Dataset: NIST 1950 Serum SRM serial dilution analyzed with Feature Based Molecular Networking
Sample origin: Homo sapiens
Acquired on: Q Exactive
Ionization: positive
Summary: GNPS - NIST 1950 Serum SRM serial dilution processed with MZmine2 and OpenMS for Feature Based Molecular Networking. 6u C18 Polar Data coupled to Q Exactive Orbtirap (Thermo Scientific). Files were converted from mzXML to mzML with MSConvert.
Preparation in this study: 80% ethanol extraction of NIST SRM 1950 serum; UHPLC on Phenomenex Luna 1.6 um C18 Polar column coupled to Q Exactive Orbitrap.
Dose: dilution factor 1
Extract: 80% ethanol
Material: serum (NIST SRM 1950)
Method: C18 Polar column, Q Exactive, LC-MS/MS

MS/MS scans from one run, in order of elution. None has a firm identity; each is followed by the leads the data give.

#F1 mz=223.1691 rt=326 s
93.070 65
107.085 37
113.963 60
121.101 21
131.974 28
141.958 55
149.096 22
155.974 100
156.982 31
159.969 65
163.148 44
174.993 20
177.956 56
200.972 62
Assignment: Ion formula C14H23O2+; adduct and structure open. Some main peaks are unassigned, so the spectrum may be mixed.

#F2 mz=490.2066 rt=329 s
69.070 9 C5H9+
84.081 6 C5H10N+
86.096 12 C5H12N+
112.076 57 C6H10NO+
131.049 4
141.069 5 C11H9+
164.107 7 C10H14NO+
169.065 28 C12H9O+
197.059 16 C13H9O2+
201.091 17 C13H13O2+
229.086 100 C14H13O3+
230.090 7
314.174 68 C19H24NO3+
315.178 8
Assignment: Ion C25H32NO9+, likely [M+H]+ of C25H31NO9; structure open. Class: Organooxygen compounds.
Ranked candidates for C25H31NO9 [M+H]+: COc1cc(C=CC=CC=CC(=O)N2CCCCC2)ccc1OC1OC(C(=O)O)C(O)C(O)C1O (in silico): 15%; other: 85%

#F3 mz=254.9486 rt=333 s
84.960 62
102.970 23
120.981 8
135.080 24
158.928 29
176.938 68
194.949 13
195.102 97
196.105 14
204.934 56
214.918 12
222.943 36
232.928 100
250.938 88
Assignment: Reads as inorganic or metal-containing ion.

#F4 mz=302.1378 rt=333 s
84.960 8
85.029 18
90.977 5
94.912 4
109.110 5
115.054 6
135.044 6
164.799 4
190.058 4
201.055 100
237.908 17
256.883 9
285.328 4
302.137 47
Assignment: Formula candidates: C17H20NO4+ (46% of fragment height). If right, neutral C17H19NO4, [M+H]+. Assuming C17H20NO4+: assigned ions: 201.055 C12H9O3+, 135.044 C8H7O2+, 115.054 C9H7+, 85.029 C4H5O2+.

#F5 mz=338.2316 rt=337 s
60.081 22 C3H10N+
81.059 5
85.028 100 C4H5O2+
93.070 20 C7H9+
107.085 5 C8H11+
135.116 35 C10H15+
157.050 8 C7H9O4+
164.036 4
232.929 5
306.293 6
315.886 7
316.730 5
338.231 83 precursor
Assignment: Tentatively the lipid CAR 12:3 (C19H31NO4, [M+H]+).

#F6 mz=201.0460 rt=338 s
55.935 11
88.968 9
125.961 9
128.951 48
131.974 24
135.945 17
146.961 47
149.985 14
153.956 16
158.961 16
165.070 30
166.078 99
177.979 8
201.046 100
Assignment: Best ion formula, uncertain: C13H10Cl+. This spectrum alone may not be enough to confirm it.

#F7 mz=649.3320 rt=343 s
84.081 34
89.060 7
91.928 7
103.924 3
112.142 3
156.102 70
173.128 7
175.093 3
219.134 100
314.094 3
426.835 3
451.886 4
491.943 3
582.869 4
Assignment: Small ions: 173.128 C8H17N2O2+, 156.102 C8H14NO2+, 89.060 C4H9O2+, 84.081 C5H10N+. Commonly read as 84.081 (lysine or pipecolate immonium), though other structures fit. Formula candidates: C33H49N2O11+ (63% of fragment height).

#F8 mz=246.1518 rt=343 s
58.995 10 C2H3S+
67.054 18 C5H7+
69.070 19 C5H9+
76.022 13 C2H6NS+
81.070 35 C6H9+
83.086 11 C6H11+
86.990 9 C3H3OS+
87.026 31 C4H7S+
101.042 16 C5H9S+
123.117 9 C9H15+
142.159 67 C9H20N+
200.147 29 C11H22NS+ (loss of CH2O2)
229.125 72 C12H21O2S+ (loss of NH3)
246.152 100 precursor
Assignment: [M+H]+ of C12H23NO2S, probably 2-octyl-1,3-thiazolidine-4-carboxylic acid, CCCCCCCCC1NC(C(=O)O)CS1. Class: Carboxylic acids and derivatives.
Ranked candidates for C12H23NO2S [M+H]+: 2-octyl-1,3-thiazolidine-4-carboxylic acid, CCCCCCCCC1NC(C(=O)O)CS1: 70%; other: 30%

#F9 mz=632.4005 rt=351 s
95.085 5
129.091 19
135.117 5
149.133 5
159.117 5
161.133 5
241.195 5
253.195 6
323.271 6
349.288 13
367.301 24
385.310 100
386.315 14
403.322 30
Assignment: Best ion formula, uncertain: C32H58NO11+. Some main peaks are unassigned, so the spectrum may be mixed.

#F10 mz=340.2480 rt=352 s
60.081 19 C3H10N+
81.070 7 C6H9+
85.028 100 C4H5O2+
95.085 13 C7H11+
119.085 4 C9H11+
128.882 3
143.178 4
161.133 6 C12H17+
181.937 4
192.880 3
245.735 4
255.031 6
281.009 5
340.248 72 precursor
Assignment: Likely the lipid CAR 12:2 (C19H33NO4, [M+H]+).

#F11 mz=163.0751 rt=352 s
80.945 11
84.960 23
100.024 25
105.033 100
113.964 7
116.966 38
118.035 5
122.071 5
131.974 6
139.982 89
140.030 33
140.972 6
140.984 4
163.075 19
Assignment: Ion formula C10H11O2+; adduct and structure open. May be an in-source fragment. Some main peaks are unassigned, so the spectrum may be mixed.

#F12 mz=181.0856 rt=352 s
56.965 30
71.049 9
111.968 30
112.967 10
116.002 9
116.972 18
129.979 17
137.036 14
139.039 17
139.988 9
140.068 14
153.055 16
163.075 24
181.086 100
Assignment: Best ion formula, uncertain: C10H13O3+. May be an in-source fragment.

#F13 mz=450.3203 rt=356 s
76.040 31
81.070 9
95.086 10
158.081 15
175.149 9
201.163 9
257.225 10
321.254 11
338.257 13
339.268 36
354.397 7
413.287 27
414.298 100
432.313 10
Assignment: Ion formula C26H44NO5+; adduct and structure open.

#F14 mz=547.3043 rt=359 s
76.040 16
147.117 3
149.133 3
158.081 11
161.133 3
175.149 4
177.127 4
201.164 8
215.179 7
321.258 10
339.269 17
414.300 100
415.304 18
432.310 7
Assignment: Ion formula C26H47N2O8S+; adduct and structure open.

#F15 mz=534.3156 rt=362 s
69.070 7 C5H9+
86.097 63 C5H12N+
88.982 6
95.085 6 C7H11+
97.101 6 C7H13+
121.101 8 C9H13+
146.981 94 C2H5NaO4P+
172.944 6
190.952 9
195.959 10
343.713 7
351.251 100 C19H36NaO4+
475.244 61 C21H41NaO8P+ (loss of C3H9N)
534.317 32 precursor
Assignment: Tentatively the lipid LPC 16:0;O (C24H50NO8P, [M+Na]+).

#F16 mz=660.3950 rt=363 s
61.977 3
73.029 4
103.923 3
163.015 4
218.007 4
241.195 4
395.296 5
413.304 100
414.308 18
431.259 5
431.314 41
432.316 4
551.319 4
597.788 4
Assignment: Ion C33H58NO12+, likely [M+NH4]+ of C33H54O12; structure open. Some main peaks are unassigned, so the spectrum may be mixed.

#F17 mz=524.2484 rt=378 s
79.912 5
122.111 6
215.107 8 C14H15O2+
267.174 31 C19H23O+
280.840 7
285.184 100 C19H25O2+
303.195 9 C19H27O3+
331.191 50 C20H27O4+
Assignment: Ion C26H38NO10+, likely [M+NH4]+ of C26H34O10; structure open.

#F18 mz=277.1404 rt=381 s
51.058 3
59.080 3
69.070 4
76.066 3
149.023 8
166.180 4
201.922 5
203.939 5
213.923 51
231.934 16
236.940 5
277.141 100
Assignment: Ion formula C14H22NaO4+; adduct and structure open. This ion alone may not settle the call.

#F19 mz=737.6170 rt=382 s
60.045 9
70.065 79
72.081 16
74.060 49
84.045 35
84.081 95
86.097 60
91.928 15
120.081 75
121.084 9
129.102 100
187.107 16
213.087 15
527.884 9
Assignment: Small ions: 129.102 C6H13N2O+, 120.081 C8H10N+, 86.097 C5H12N+, 84.081 C5H10N+, 84.045 C4H6NO+, 74.060 C3H8NO+, 72.081 C4H10N+, 70.065 C4H8N+, 60.045 C2H6NO+. Commonly read as 120.081 (phenylalanine immonium), 86.097 (leucine or isoleucine immonium), 84.081 (lysine or pipecolate immonium), though other structures fit. Formula candidates: C40H86N2O7P+ (82% of fragment height).

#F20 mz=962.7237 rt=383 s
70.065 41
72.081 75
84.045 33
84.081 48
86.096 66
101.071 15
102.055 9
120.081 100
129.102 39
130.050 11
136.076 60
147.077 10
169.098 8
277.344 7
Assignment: Small ions: 136.076 C8H10NO+, 130.050 C5H8NO3+, 129.102 C6H13N2O+, 120.081 C8H10N+, 102.055 C4H8NO2+, 101.071 C4H9N2O+, 86.096 C5H12N+, 84.081 C5H10N+, 84.045 C4H6NO+, 72.081 C4H10N+, 70.065 C4H8N+. Commonly read as 136.076 (tyrosine immonium), 120.081 (phenylalanine immonium), 86.096 (leucine or isoleucine immonium), though other structures fit.

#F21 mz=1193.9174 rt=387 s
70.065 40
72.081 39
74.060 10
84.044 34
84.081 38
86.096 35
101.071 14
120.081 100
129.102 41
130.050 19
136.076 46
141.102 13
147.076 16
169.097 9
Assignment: Small ions: 169.097 C8H13N2O2+, 147.076 C5H11N2O3+, 141.102 C7H13N2O+, 136.076 C8H10NO+, 130.050 C5H8NO3+, 129.102 C6H13N2O+, 120.081 C8H10N+, 101.071 C4H9N2O+, 86.096 C5H12N+, 84.081 C5H10N+, 84.044 C4H6NO+, 74.060 C3H8NO+, 72.081 C4H10N+, 70.065 C4H8N+. Commonly read as 136.076 (tyrosine immonium), 120.081 (phenylalanine immonium), 86.096 (leucine or isoleucine immonium), though other structures fit.

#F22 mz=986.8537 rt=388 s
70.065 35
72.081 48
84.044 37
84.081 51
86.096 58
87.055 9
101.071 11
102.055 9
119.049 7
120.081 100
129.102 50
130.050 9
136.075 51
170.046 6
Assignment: Small ions: 136.075 C8H10NO+, 130.050 C5H8NO3+, 129.102 C6H13N2O+, 120.081 C8H10N+, 102.055 C4H8NO2+, 101.071 C4H9N2O+, 87.055 C3H7N2O+, 86.096 C5H12N+, 84.081 C5H10N+, 84.044 C4H6NO+, 72.081 C4H10N+, 70.065 C4H8N+. Commonly read as 136.075 (tyrosine immonium), 120.081 (phenylalanine immonium), 86.096 (leucine or isoleucine immonium), though other structures fit.

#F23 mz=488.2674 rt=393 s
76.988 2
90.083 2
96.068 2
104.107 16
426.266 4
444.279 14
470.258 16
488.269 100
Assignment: Losses from the precursor: H2O to 470.258, CO2 to 444.279. Small ions: 104.107 C5H14NO+. Commonly read as 104.107 (choline), though other structures fit. Formula candidates: C27H39ClN3O3+ (84% of fragment height).

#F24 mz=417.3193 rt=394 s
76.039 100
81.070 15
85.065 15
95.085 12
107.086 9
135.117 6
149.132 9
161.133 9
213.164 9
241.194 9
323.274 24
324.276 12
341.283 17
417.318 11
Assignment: Small ions: 161.133 C12H17+, 149.132 C11H17+, 135.117 C10H15+, 107.086 C8H11+, 95.085 C7H11+, 85.065 C5H9O+, 81.070 C6H9+, 76.039 C2H6NO2+.

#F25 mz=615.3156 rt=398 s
146.057 11 C7H9NNaO+
188.067 2
190.084 3
202.084 65 C10H13NNaO2+
203.087 6
313.151 100
314.155 12
325.152 36 C17H22N2NaO3+
326.155 3
490.232 3
615.316 12 precursor
Assignment: [M+Na]+ of C33H44N4O6, probably Urobilinogen, CCC1=C(C)C(Cc2[nH]c(Cc3[nH]c(CC4NC(=O)C(C)=C4CC)c(C)c3CCC(=O)O)c(CCC(=O)O)c2C)NC1=O. Class: Tetrapyrroles and derivatives.
Ranked candidates for C33H44N4O6 [M+Na]+: Urobilinogen, CCC1=C(C)C(Cc2[nH]c(Cc3[nH]c(CC4NC(=O)C(C)=C4CC)c(C)c3CCC(=O)O)c(CCC(=O)O)c2C)NC1=O: 73%; CCC1=C(C)C(Cc2[nH]c(Cc3[nH]c(CC4NC(=O)C(CC)=C4C)c(C)c3CCC(=O)O)c(CCC(=O)O)c2C)NC1=O: 8%; other: 19%

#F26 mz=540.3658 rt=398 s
60.081 4
86.096 17 C5H12N+
104.107 82 C5H14NO+
105.110 2
125.000 6 C2H6O4P+
184.073 100 C5H15NO4P+
522.356 6 C26H53NO7P+ (loss of H2O)
540.366 21 precursor
Assignment: Ion C26H55NO8P+, likely [M+H]+ of C26H54NO8P; structure open. Class: Glycerophospholipids.

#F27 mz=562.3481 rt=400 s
59.920 2
86.097 15 C5H12N+
104.107 100 C5H14NO+
136.132 3
146.982 16 C2H5NaO4P+
166.825 3
184.073 25
215.765 2
336.968 3
367.236 4
379.281 5 C21H40NaO4+
503.275 40 C23H45NaO8P+ (loss of C3H9N)
508.994 3
562.349 12 precursor
Assignment: Tentatively the lipid LPC 18:0;O (C26H54NO8P, [M+Na]+).

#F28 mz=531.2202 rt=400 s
128.972 4
137.956 4
179.840 4
309.182 35 C19H26NaO2+
355.187 75 C20H28NaO4+
356.197 6
366.075 5
383.288 5
531.220 100 precursor
Assignment: Ion C26H36NaO10+, likely [M+Na]+ of C26H36O10; structure open.

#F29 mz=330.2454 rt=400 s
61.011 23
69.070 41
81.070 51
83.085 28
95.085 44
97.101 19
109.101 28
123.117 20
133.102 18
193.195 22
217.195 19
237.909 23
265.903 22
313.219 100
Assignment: Losses from the precursor: NH3 to 313.219. Formula candidates: C18H36NO2S+ (87% of fragment height). If right, neutral C18H35NO2S, [M+H]+. Assuming C18H36NO2S+: peaks explained: 313.219 C18H33O2S+, 217.195 C16H25+, 193.195 C14H25+, 133.102 C10H13+, 123.117 C9H15+, 109.101 C8H13+, 97.101 C7H13+, 95.085 C7H11+, 83.085 C6H11+, 81.070 C6H9+, 69.070 C5H9+, 61.011 C2H5S+.
